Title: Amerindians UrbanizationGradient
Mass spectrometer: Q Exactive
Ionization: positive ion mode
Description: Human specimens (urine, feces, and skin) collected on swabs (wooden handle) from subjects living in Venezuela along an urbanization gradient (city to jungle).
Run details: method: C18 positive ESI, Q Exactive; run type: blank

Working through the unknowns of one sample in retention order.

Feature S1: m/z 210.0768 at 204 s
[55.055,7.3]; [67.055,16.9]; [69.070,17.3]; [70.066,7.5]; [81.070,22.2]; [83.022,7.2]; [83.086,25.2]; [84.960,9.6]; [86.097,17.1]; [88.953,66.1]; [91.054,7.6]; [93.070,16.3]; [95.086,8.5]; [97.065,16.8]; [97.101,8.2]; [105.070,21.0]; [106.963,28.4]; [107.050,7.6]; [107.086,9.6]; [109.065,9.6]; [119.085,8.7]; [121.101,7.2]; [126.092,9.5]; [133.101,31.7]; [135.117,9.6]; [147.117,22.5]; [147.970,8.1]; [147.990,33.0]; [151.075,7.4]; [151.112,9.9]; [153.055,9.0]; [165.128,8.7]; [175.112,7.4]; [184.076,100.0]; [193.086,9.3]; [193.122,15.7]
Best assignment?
Low-mass fragments fit 153.055 C8H9O3+, 109.065 C7H9O+, 107.086 C8H11+, 107.050 C7H7O+, 105.070 C8H9+, 97.065 C6H9O+, 95.086 C7H11+, 93.070 C7H9+, 91.054 C7H7+, 83.086 C6H11+, 81.070 C6H9+, 70.066 C4H8N+, 69.070 C5H9+, 67.055 C5H7+, 55.055 C4H7+. No formula scored well. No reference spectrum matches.

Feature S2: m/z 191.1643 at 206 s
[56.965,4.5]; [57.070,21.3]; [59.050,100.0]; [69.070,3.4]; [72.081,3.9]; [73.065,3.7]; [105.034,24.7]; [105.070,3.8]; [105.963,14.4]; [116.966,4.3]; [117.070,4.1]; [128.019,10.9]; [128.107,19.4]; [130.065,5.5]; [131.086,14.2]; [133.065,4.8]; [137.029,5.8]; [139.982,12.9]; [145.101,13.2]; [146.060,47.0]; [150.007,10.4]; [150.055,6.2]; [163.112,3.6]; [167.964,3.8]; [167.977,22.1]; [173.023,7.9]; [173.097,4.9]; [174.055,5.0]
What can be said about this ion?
C10H23O3+; most likely C10H22O3 as [M+H]+. No structure assigned. Much of the strong signal is not assigned to this ion.

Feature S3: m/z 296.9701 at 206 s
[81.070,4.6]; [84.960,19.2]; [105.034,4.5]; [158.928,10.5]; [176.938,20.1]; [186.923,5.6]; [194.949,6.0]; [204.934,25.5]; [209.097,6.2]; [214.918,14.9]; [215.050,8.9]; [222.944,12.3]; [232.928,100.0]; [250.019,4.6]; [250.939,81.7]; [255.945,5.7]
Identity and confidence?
Likely inorganic or metal-containing ion.

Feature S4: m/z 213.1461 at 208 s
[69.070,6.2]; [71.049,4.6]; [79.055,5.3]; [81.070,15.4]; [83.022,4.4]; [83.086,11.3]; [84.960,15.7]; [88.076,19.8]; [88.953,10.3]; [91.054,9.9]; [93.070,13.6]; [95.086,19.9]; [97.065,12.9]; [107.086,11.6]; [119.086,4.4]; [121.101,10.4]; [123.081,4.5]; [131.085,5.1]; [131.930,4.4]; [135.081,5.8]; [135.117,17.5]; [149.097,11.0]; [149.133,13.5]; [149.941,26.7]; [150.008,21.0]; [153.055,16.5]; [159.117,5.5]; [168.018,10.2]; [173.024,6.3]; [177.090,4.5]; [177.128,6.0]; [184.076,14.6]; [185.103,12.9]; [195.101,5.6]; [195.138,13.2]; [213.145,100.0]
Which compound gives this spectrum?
No formula scored well. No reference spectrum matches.

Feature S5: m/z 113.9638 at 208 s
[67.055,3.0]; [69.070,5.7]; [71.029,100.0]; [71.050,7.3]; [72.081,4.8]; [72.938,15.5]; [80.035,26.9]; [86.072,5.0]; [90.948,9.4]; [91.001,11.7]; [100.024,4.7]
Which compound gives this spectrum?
No formula scored well. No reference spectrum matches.

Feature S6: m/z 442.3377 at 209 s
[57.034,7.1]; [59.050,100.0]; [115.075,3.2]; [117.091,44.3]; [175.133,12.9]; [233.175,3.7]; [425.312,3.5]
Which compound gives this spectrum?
[M+NH4]+ of C21H44O8, probably PPG (7), CC(O)COC(C)COC(C)COC(C)COC(C)COC(C)COC(C)CO. Class: Organooxygen compounds.
Fragment ions: 175.133 C9H19O3+; 117.091 C6H13O2+; 59.050 C3H7O+; 57.034 C3H5O+
Possible structures for C21H44O8 [M+NH4]+ (probability): 0.86 PPG (7), CC(O)COC(C)COC(C)COC(C)COC(C)COC(C)COC(C)CO; 0.03 CC(O)COCC(C)OCC(C)OCC(C)OCC(C)OCC(C)OCC(C)O; 0.11 not listed

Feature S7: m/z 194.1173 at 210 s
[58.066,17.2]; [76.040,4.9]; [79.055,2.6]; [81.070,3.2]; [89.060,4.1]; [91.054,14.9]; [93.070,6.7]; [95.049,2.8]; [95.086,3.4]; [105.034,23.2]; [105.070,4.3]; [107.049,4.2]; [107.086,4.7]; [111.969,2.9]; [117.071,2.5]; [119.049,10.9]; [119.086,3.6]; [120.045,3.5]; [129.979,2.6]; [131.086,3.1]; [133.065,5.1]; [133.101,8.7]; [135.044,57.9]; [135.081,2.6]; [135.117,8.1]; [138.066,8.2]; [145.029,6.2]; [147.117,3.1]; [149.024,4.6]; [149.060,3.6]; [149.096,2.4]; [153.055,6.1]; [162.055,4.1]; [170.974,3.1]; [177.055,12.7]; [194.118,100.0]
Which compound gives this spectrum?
Best ion formula, uncertain: C11H16NO2+.
Fragment ions: 194.118 C11H16NO2+ precursor; 149.096 C10H13O+ (loss of CH3NO); 149.060 C9H9O2+ (loss of C2H7N); 135.117 C10H15+ (loss of CHNO2); 135.081 C9H11O+ (loss of C2H5NO); 135.044 C8H7O2+ (loss of C3H9N); 133.101 C10H13+ (loss of CH3NO2); 133.065 C9H9O+ (loss of C2H7NO); 131.086 C10H11+ (loss of CH5NO2); 120.045 C7H6NO+ (loss of C4H10O); 119.086 C9H11+ (loss of C2H5NO2); 119.049 C8H7O+ (loss of C3H9NO); 117.071 C9H9+ (loss of C2H7NO2); 107.086 C8H11+ (loss of C3H5NO2); 107.049 C7H7O+ (loss of C4H9NO); 105.070 C8H9+ (loss of C3H7NO2); 105.034 C7H5O+ (loss of C4H11NO); 95.086 C7H11+ (loss of C4H5NO2); 95.049 C6H7O+ (loss of C5H9NO); 93.070 C7H9+; 91.054 C7H7+; 81.070 C6H9+; 79.055 C6H7+; 76.040 C2H6NO2+; 58.066 C3H8N+

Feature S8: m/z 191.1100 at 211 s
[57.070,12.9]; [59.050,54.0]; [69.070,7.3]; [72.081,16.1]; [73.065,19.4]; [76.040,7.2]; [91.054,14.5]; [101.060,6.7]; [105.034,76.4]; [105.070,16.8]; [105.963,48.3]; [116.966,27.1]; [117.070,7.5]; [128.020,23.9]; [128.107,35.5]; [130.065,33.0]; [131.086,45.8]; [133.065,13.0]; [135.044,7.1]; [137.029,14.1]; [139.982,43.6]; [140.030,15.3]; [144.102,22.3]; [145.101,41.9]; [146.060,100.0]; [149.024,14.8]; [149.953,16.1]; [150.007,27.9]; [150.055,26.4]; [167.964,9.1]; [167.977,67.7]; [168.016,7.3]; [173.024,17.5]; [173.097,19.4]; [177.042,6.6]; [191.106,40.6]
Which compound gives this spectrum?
Low-mass fragments fit 128.107 C7H14NO+, 101.060 C5H9O2+, 73.065 C4H9O+, 69.070 C5H9+, 59.050 C3H7O+, 57.070 C4H9+. No formula scored well. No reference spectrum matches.

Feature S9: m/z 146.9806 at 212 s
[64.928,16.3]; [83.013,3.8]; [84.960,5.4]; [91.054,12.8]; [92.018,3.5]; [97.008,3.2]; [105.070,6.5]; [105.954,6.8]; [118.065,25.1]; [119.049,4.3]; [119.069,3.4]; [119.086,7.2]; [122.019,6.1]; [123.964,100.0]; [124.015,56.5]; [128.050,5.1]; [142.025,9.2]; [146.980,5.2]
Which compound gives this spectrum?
No formula scored well. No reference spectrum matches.

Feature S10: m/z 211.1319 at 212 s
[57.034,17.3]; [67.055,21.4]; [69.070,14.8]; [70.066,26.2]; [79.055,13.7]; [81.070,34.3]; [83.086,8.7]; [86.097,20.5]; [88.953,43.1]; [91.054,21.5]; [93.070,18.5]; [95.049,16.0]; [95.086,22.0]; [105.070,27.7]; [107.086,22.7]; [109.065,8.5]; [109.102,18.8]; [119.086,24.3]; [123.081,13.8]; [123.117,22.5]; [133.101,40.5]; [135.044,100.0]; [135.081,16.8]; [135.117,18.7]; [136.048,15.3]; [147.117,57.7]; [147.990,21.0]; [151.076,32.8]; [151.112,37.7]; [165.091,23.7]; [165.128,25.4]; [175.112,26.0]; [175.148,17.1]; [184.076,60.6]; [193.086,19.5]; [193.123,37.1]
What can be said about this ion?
Precursor loses C2H6O to 165.091, C2H4O2 to 151.112. Low-mass fragments fit 165.128 C11H17O+, 151.112 C10H15O+, 147.117 C11H15+, 135.117 C10H15+, 135.081 C9H11O+, 133.101 C10H13+, 123.117 C9H15+, 123.081 C8H11O+, 119.086 C9H11+, 109.102 C8H13+, 109.065 C7H9O+, 107.086 C8H11+, 105.070 C8H9+, 95.086 C7H11+, 95.049 C6H7O+, 93.070 C7H9+, 91.054 C7H7+, 86.097 C5H12N+, 83.086 C6H11+, 81.070 C6H9+, 79.055 C6H7+, 69.070 C5H9+, 67.055 C5H7+, 57.034 C3H5O+. Possible markers: 91.054 (benzyl or tropylium). No formula scored well. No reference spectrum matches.

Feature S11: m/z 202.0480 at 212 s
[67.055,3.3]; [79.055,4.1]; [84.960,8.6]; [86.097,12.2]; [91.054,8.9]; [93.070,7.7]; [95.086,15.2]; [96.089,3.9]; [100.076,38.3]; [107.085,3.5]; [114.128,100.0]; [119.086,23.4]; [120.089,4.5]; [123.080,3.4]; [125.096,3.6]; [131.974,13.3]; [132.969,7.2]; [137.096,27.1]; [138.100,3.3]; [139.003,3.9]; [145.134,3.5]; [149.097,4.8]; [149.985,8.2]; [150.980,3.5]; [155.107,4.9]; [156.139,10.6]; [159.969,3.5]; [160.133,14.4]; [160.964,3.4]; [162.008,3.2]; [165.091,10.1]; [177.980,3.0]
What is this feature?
Low-mass fragments fit 93.070 C7H9+, 91.054 C7H7+. No formula scored well. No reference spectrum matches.

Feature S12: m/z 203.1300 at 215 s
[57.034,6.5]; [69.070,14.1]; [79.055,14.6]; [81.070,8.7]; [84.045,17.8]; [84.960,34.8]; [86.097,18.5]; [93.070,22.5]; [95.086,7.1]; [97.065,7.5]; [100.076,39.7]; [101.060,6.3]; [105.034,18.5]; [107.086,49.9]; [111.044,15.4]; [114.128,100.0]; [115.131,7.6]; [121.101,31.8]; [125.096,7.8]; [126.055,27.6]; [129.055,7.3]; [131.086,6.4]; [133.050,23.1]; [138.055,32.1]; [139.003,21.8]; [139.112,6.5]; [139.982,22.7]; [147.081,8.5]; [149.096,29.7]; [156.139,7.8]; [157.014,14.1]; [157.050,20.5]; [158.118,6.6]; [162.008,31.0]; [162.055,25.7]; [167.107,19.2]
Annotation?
Low-mass fragments fit 139.112 C9H15O+, 133.050 C5H9O4+, 131.086 C10H11+, 129.055 C6H9O3+, 125.096 C8H13O+, 114.128 C7H16N+, 95.086 C7H11+, 86.097 C5H12N+, 81.070 C6H9+, 69.070 C5H9+, 57.034 C3H5O+. Possible markers: 86.097 (leucine or isoleucine immonium). No formula scored well. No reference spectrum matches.

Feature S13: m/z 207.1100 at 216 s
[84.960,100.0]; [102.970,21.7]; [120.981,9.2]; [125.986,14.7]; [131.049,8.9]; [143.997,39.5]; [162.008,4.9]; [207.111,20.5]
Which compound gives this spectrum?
Best ion formula, uncertain: C9H16N2NaO2+. Another ion of the same compound would help confirm this. Much of the strong signal is not assigned to this ion.

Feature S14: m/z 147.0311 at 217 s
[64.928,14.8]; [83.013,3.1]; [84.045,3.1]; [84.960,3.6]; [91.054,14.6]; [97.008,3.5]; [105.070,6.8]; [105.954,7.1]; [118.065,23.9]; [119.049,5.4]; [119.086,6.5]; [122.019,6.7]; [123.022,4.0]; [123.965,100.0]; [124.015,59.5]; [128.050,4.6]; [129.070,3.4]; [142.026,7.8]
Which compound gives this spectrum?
No formula scored well. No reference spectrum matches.

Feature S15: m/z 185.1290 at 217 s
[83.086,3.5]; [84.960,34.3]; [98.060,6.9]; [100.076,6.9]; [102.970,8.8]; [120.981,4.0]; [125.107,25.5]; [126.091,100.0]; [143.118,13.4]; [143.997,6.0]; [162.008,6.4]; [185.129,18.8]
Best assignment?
C9H17N2O2+; most likely C9H16N2O2 as [M+H]+. No structure assigned.
Fragment ions: 185.129 C9H17N2O2+ precursor; 143.118 C7H15N2O+ (loss of C2H2O); 126.091 C7H12NO+ (loss of C2H5NO); 125.107 C7H13N2+ (loss of C2H4O2); 100.076 C5H10NO+ (loss of C4H7NO); 98.060 C5H8NO+ (loss of C4H9NO)
Possible structures for C9H16N2O2 [M+H]+ (probability): 0.51 N-[3-(2-oxopyrrolidin-1-yl)propyl]acetamide, CC(=O)NCCCN1CCCC1=O; 0.49 not listed

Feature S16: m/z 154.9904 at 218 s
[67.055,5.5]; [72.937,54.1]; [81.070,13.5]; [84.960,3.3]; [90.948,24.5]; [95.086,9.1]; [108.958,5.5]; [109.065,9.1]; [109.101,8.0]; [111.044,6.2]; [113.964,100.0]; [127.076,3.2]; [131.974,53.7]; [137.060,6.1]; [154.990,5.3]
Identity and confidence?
Likely inorganic or metal-containing ion.
